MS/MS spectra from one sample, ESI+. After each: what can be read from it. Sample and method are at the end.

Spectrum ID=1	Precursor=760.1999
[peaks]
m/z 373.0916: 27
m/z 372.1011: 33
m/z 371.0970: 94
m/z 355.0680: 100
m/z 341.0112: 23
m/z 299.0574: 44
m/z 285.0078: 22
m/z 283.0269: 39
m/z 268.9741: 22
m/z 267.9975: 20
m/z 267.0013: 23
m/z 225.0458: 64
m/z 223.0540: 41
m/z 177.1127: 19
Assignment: Reads as siloxane background ion. This scan alone may not settle the call. tR 13.9 min.

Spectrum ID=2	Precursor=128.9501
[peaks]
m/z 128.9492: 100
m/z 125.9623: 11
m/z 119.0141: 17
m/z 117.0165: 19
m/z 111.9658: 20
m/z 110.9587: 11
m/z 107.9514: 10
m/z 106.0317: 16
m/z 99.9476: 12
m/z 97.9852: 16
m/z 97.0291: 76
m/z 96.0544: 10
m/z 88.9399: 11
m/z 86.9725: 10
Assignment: Ion formula probably C2H3Cl2O2+. This scan alone may not settle the call. Some main peaks are unassigned, so the spectrum may be mixed. tR 14.9 min.

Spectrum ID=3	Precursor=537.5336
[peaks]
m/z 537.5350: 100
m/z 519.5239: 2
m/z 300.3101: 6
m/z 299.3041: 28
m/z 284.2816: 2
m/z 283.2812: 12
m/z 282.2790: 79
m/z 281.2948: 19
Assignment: [M+H]+ of C34H68N2O2; a weak lead is N-[2-(hexadecanoylamino)ethyl]hexadecanamide, CCCCCCCCCCCCCCCC(=O)NCCNC(=O)CCCCCCCCCCCCCCC or something close to it. tR 14.3 min.
Peak assignments: m/z 281.2948 C18H37N2+; m/z 282.2790 C18H36NO+; m/z 299.3041 C18H39N2O+; m/z 537.5350 C34H69N2O2+ precursor
Chance of each structure for C34H68N2O2 [M+H]+: N-[2-(hexadecanoylamino)ethyl]hexadecanamide, CCCCCCCCCCCCCCCC(=O)NCCNC(=O)CCCCCCCCCCCCCCC: 0.68; something else: 0.32

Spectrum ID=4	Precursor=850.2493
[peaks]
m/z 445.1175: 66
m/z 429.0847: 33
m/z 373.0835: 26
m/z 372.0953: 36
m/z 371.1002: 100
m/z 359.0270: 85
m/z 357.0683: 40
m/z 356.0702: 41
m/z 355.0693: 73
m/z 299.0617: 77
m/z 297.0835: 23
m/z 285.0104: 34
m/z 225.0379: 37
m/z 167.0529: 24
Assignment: Reads as siloxane background ion. tR 13.4 min.

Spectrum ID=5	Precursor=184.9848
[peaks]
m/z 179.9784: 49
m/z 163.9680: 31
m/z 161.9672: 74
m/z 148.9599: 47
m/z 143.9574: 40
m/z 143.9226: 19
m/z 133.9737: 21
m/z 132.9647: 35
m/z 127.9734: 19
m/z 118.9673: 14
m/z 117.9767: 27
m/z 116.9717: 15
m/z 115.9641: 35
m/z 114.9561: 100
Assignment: Reads as inorganic or metal-containing ion. tR 14.7 min.

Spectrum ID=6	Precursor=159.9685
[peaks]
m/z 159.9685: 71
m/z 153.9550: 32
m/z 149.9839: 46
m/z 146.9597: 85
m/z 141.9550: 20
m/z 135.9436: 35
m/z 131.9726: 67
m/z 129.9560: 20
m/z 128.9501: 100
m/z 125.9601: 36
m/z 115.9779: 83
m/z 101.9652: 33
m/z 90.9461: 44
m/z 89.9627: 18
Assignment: Reads as inorganic or metal-containing ion. tR 14.9 min.

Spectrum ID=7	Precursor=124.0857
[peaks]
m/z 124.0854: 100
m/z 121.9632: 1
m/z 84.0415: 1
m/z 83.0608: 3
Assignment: Ion formula probably C6H10N3+. This scan alone may not settle the call. tR 13.6 min.
Peak assignments: m/z 83.0608 C4H7N2+; m/z 124.0854 C6H10N3+ precursor

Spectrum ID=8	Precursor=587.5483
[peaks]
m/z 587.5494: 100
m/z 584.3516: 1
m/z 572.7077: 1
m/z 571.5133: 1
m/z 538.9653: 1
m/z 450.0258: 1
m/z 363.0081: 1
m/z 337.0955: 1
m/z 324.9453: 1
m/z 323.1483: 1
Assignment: The ion is C36H72N2NaO2+. Another ion of the same compound would help confirm this. tR 13.2 min.

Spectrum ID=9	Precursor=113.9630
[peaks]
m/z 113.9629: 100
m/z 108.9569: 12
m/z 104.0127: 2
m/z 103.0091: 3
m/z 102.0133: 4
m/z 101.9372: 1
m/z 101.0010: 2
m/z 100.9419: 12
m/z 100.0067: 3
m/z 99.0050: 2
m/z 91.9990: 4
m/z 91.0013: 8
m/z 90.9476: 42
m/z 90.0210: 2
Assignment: Likely iron adduct ion: FeC2H4NO+. This scan alone may not settle the call. tR 14.8 min.

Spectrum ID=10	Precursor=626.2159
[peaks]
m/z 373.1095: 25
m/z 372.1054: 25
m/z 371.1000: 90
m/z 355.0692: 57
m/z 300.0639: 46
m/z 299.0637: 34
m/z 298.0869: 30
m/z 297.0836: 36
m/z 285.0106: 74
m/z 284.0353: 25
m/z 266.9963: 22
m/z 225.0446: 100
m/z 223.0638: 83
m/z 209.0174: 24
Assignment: Reads as siloxane background ion. This scan alone may not settle the call. tR 13.1 min.

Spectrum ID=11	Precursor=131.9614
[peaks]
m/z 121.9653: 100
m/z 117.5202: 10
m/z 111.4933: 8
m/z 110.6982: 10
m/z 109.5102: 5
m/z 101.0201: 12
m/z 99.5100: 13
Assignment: Reads as inorganic or metal-containing ion. This scan alone may not settle the call. tR 13.2 min.

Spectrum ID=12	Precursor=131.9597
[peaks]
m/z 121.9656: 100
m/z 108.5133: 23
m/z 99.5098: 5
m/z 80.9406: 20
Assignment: Reads as inorganic or metal-containing ion. This scan alone may not settle the call. tR 13.2 min.

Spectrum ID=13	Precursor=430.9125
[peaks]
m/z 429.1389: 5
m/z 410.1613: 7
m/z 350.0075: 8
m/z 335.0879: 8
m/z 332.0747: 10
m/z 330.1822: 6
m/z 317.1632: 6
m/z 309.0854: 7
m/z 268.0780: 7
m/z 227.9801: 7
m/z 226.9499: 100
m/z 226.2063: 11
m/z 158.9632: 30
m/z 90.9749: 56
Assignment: Reads as inorganic or metal-containing ion. tR 14.6 min.

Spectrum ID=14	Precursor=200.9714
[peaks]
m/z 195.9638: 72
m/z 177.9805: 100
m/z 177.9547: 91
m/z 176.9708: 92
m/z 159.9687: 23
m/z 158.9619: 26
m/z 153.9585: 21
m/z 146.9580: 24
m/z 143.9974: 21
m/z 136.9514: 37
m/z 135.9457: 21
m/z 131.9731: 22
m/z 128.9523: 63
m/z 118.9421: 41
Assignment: Reads as inorganic or metal-containing ion. tR 14.8 min.

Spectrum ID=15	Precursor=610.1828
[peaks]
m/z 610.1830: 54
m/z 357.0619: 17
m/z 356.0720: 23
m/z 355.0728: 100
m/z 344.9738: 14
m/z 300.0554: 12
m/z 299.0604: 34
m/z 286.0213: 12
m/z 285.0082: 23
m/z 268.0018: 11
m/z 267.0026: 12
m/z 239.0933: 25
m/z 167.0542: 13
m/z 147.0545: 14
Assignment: Reads as siloxane background ion. This scan alone may not settle the call. tR 14.3 min.

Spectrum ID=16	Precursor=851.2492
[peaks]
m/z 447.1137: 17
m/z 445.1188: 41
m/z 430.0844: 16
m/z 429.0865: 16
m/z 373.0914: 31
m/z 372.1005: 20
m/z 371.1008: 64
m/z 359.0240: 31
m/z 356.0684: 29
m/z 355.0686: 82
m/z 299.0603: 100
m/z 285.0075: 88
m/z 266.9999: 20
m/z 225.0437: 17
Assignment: Reads as siloxane background ion. tR 13.4 min.

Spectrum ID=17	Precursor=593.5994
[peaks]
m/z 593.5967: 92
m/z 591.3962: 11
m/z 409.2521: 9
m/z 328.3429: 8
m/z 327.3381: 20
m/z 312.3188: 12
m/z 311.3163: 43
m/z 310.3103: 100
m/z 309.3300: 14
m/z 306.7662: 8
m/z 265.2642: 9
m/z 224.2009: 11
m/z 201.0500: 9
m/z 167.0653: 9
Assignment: [M+H]+ of C38H76N2O2; a weak lead is CCCCCCCCCCCCCCCCCC(=O)NCCNC(=O)CCCCCCCCCCCCCCCCC or something close to it. Likely class: Fatty Acyls. tR 13.0 min.
Peak assignments: m/z 224.2009 C14H26NO+; m/z 265.2642 C17H33N2+; m/z 310.3103 C20H40NO+; m/z 327.3381 C20H43N2O+; m/z 593.5967 C38H77N2O2+ precursor
Chance of each structure for C38H76N2O2 [M+H]+: CCCCCCCCCCCCCCCCCC(=O)NCCNC(=O)CCCCCCCCCCCCCCCCC: 0.70; something else: 0.30

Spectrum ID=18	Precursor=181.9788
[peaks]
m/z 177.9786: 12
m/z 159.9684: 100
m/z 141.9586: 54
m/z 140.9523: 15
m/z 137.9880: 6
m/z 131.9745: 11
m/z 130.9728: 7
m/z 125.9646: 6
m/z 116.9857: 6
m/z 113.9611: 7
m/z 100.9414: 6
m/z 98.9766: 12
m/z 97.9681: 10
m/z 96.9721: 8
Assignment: Reads as inorganic or metal-containing ion. This scan alone may not settle the call. tR 14.7 min.

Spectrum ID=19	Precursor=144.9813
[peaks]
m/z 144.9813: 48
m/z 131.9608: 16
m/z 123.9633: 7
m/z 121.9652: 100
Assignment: Reads as inorganic or metal-containing ion. tR 14.6 min.

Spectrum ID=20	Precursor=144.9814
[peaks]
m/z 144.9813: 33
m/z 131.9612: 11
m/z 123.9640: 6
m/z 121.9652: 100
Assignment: Reads as inorganic or metal-containing ion. tR 13.7 min.

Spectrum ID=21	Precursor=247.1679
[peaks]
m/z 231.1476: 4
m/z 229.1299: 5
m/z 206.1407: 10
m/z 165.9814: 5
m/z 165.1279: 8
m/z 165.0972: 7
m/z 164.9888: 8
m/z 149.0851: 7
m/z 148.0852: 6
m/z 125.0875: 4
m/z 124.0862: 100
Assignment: Ion formula probably C12H19N6+. tR 14.6 min.
Peak assignments: m/z 124.0862 C6H10N3+; m/z 148.0852 C8H10N3+; m/z 206.1407 C10H16N5+

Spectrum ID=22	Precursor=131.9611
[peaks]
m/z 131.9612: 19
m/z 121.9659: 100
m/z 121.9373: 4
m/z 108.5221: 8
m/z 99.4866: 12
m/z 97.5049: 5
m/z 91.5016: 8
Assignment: Reads as inorganic or metal-containing ion. tR 13.1 min.

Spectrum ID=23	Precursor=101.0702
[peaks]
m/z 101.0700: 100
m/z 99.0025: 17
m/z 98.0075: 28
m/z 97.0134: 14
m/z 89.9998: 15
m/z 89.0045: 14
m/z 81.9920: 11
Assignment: Ion formula probably C4H9N2O+. tR 14.6 min.

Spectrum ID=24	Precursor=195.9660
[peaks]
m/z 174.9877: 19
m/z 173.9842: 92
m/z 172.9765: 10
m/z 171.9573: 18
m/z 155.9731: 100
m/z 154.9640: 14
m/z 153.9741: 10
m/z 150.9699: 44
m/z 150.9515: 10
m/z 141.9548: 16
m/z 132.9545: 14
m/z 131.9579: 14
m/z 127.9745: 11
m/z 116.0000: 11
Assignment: Reads as inorganic or metal-containing ion. tR 14.8 min.

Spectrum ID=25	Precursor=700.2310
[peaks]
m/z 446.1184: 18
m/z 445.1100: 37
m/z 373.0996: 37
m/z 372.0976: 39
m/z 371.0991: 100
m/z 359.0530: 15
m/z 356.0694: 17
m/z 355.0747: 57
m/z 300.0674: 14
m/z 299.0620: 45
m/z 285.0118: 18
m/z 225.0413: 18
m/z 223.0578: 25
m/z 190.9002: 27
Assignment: Reads as siloxane background ion. This scan alone may not settle the call. tR 13.9 min.

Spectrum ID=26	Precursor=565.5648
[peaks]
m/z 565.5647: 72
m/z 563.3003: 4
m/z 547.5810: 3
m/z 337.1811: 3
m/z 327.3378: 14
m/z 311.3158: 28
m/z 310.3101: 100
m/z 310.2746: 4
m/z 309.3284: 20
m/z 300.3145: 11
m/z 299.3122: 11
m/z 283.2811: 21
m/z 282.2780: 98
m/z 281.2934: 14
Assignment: [M+H]+ of C36H72N2O2; probably N-[2-(hexadecanoylamino)ethyl]octadecanamide, CCCCCCCCCCCCCCCCCC(=O)NCCNC(=O)CCCCCCCCCCCCCCC or a near isomer. tR 13.2 min.
Peak assignments: m/z 281.2934 C18H37N2+; m/z 282.2780 C18H36NO+; m/z 310.2746 C19H36NO2+; m/z 310.3101 C20H40NO+; m/z 327.3378 C20H43N2O+; m/z 565.5647 C36H73N2O2+ precursor
Chance of each structure for C36H72N2O2 [M+H]+: N-[2-(hexadecanoylamino)ethyl]octadecanamide, CCCCCCCCCCCCCCCCCC(=O)NCCNC(=O)CCCCCCCCCCCCCCC: 0.71; something else: 0.29

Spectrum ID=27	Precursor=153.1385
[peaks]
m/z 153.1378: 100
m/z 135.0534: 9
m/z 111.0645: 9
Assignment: Ion formula probably C9H17N2+. This scan alone may not settle the call. tR 14.5 min.

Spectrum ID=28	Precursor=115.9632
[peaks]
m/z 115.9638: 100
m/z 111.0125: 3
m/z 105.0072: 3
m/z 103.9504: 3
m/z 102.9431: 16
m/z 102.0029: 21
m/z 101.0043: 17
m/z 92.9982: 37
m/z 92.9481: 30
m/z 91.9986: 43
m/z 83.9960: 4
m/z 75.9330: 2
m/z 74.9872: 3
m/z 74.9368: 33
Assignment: Reads as inorganic or metal-containing ion. This scan alone may not settle the call. tR 14.7 min.

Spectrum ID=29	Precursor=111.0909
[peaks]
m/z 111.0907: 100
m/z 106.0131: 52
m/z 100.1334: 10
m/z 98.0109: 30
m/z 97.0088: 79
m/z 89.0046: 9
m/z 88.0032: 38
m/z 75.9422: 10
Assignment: Ion formula probably C6H11N2+. This scan alone may not settle the call. Some main peaks are unassigned, so the spectrum may be mixed. tR 14.6 min.

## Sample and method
Organism: Citrus medica
Mass spectrometer: maXis 4G
Strain: Citron
Material: leaf
Extract: ethanol
Study: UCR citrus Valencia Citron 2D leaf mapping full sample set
